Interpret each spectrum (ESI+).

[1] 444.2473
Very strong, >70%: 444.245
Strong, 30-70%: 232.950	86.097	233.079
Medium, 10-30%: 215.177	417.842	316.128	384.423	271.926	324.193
No confident match or formula. Retention 5.6 min.

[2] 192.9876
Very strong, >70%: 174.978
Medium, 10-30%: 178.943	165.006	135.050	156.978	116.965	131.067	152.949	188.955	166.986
Mass differences fit H2O to 174.978. Formula candidates: C5H6O6P+ (33% of fragment height). Retention 1.9 min.

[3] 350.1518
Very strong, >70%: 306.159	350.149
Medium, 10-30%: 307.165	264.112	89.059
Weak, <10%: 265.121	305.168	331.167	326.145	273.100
Mass differences fit CO2 to 306.159. Formula candidates: C17H21FN3O4+ (68% of fragment height); C18H25NO4P+ (68% of fragment height); C20H20N3O3+ (65% of fragment height). Retention 3.0 min.

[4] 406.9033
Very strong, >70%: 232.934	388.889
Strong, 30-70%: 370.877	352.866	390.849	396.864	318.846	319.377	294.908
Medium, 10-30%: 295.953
Mass differences fit H2O to 388.889. Retention 5.0 min.

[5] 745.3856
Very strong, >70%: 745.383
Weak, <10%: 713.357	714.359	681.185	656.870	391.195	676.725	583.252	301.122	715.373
Mass differences fit CH2O to 715.373, CH4O to 713.357. Retention 2.9 min.

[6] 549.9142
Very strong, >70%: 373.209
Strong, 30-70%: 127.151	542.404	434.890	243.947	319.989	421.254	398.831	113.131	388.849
Unknown. Retention 9.9 min.

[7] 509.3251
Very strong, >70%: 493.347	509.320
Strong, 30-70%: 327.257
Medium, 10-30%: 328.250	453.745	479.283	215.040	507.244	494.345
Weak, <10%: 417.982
Tentative composition C27H50KO6+. Another ion of the same compound would help confirm this. Retention 8.8 min.

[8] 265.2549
Very strong, >70%: 265.255 [C18H33O+ (precursor)]
Strong, 30-70%: 247.244 [C18H31+]
Medium, 10-30%: 248.244	135.116 [C10H15+]	83.048 [C5H7O+]	181.194 [C13H25+]	219.926	109.103 [C8H13+]	205.214	149.129
Tentative composition C18H33O+. This scan alone may not settle the call. Retention 7.7 min.

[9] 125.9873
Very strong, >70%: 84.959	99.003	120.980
Tentative composition C3H6Cl2N+. Retention 4.9 min.

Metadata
Organism or sample type: Homo sapiens
Acquired on: maXis
Preparation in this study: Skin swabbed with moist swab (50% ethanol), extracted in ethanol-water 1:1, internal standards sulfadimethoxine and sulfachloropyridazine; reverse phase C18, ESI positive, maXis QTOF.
Sample: material: facial skin swab; clinical group: healthy; method: C18 reverse phase, ESI positive, maXis; extract: ethanol-water 1:1
Title: Shiseido skin samples
MassIVE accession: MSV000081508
